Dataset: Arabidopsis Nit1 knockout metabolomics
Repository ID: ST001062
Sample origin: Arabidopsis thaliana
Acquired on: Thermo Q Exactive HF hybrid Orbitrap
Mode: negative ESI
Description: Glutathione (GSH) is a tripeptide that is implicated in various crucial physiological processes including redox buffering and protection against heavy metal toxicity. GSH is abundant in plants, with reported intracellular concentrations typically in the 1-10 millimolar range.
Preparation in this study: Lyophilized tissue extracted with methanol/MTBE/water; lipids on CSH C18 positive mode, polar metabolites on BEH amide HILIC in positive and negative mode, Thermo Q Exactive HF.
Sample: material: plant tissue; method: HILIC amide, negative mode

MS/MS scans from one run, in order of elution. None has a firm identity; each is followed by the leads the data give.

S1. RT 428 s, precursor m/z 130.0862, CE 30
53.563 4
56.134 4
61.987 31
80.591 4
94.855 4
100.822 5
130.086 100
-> The ion is C6H12NO2-. This scan alone may not settle the call.

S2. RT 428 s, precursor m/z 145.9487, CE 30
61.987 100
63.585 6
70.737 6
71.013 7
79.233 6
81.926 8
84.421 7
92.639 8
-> Reads as inorganic or metal-containing ion. This scan alone may not settle the call. (p = 0.62)

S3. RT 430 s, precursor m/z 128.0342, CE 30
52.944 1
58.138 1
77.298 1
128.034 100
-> Tentative composition C5H6NO3-. This scan alone may not settle the call.

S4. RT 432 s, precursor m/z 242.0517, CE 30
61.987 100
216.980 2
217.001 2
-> Tentative composition C6H12NO9-. This scan alone may not settle the call. (p = 0.74)

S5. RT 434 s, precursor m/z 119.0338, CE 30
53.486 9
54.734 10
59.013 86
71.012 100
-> The ion is C4H7O4-. (p = 0.92).
Fragment ions: 59.013: C2H3O2- | 71.012: C3H3O2-

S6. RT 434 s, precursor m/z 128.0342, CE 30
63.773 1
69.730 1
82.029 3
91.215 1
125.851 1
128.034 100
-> The ion is C5H6NO3-. This scan alone may not settle the call.

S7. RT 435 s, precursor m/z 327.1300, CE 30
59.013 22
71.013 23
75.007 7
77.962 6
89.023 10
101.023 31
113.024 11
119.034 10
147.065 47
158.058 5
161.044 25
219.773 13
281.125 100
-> The ion is C12H23O10-. (p = 1.00).
Fragment ions: 59.013: C2H3O2- | 71.013: C3H3O2- | 75.007: C2H3O3- | 89.023: C3H5O3- | 101.023: C4H5O3- | 113.024: C5H5O3- | 119.034: C4H7O4- | 147.065: C6H11O4- | 161.044: C6H9O5-

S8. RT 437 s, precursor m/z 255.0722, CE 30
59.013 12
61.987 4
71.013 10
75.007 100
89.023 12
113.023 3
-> Tentative composition C8H15O9-. (p = 0.81).
Ranked candidates for C8H16O9 [M-H]-: O=C(CO)OC(O)C(O)C(O)C(O)C(O)CO 19% | 2,3,4,5,6,7,8-heptahydroxyoctanoic acid, O=C(O)C(O)C(O)C(O)C(O)C(O)C(O)CO 8% | 2-[(2R,3S,4R,5R)-1,2,3,4,5,6-hexahydroxyhexoxy]acetic acid, O=C(O)COC(O)C(O)C(O)C(O)C(O)CO 7% | other 66%
Fragment ions: 59.013: C2H3O2- | 71.013: C3H3O2- | 75.007: C2H3O3- | 89.023: C3H5O3-

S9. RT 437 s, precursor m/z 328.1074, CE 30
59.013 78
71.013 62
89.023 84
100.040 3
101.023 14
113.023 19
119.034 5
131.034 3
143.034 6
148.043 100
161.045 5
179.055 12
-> Neutral losses: C6H12O6 to 148.043. Tentative formulas, best first: C11H22NO8S- (100% of fragment height); C11H24NO6P2- (100% of fragment height). Assuming C11H22NO8S-: peaks explained: 179.055 C6H11O6-, 161.045 C6H9O5-, 148.043 C5H10NO2S-, 143.034 C6H7O4-, 119.034 C4H7O4-, 113.023 C5H5O3-, 101.023 C4H5O3-, 89.023 C3H5O3-, 71.013 C3H3O2-, 59.013 C2H3O2-.

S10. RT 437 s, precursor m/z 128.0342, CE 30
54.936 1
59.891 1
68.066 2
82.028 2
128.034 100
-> The ion is C5H6NO3-. This scan alone may not settle the call.

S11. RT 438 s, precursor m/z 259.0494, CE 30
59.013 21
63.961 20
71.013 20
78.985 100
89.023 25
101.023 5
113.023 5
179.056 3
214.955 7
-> Tentatively 1-methylsulfonylhexane-1,2,3,4,5,6-hexol, CS(=O)(=O)C(O)C(O)C(O)C(O)C(O)CO (C7H16O8S, [M-H]-). (p = 0.68).
Ranked candidates for C7H16O8S [M-H]-: 1-methylsulfonylhexane-1,2,3,4,5,6-hexol, CS(=O)(=O)C(O)C(O)C(O)C(O)C(O)CO 68% | other 32%
Fragment ions: 59.013: C2H3O2- | 71.013: C3H3O2- | 78.985: CH3O2S- | 89.023: C3H5O3- | 101.023: C4H5O3- | 113.023: C5H5O3-

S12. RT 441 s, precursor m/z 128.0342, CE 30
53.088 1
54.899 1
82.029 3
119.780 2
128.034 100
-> The ion is C5H6NO3-. This scan alone may not settle the call.

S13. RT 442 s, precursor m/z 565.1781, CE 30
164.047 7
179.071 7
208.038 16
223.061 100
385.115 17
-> Ion C23H33O16-, likely [M-H]- of C23H34O16; structure open.

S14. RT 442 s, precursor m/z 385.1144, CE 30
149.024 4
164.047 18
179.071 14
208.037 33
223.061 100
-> The ion is C17H21O10-. This ion alone may not settle the call.

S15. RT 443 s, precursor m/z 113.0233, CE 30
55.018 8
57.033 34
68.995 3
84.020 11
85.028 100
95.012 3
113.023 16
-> Ion C5H5O3-, likely [M-H]- of C5H6O3; structure open. (p = 0.88).
Ranked candidates for C5H6O3 [M-H]-: CC1=C(O)C(=O)CO1 39% | 2-methyloxolane-3,4-dione, CC1OCC(=O)C1=O 6% | 3-hydroxy-2H-pyran-5-one, O=C1C=C(O)COC1 4% | other 51%
Fragment ions: 55.018: C3H3O- | 57.033: C3H5O- | 85.028: C4H5O2- | 113.023: precursor

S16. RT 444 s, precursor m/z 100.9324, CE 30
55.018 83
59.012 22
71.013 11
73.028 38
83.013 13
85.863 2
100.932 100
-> No confident match or formula. The spectrum may be mixed.

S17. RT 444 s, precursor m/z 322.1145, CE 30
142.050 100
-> Tentative composition C12H20NO9-. This scan alone may not settle the call. (p = 0.86).
Fragment ions: 142.050: C6H8NO3-

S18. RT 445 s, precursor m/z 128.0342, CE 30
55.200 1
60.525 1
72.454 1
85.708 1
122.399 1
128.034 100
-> Tentative composition C5H6NO3-. This scan alone may not settle the call.

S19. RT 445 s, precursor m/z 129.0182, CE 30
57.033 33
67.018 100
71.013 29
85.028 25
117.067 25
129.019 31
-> The ion is C5H5O4-. This scan alone may not settle the call. (p = 0.91) The spectrum may be mixed.
Fragment ions: 57.033: C3H5O- | 67.018: C4H3O- | 71.013: C3H3O2- | 85.028: C4H5O2- | 129.019: precursor
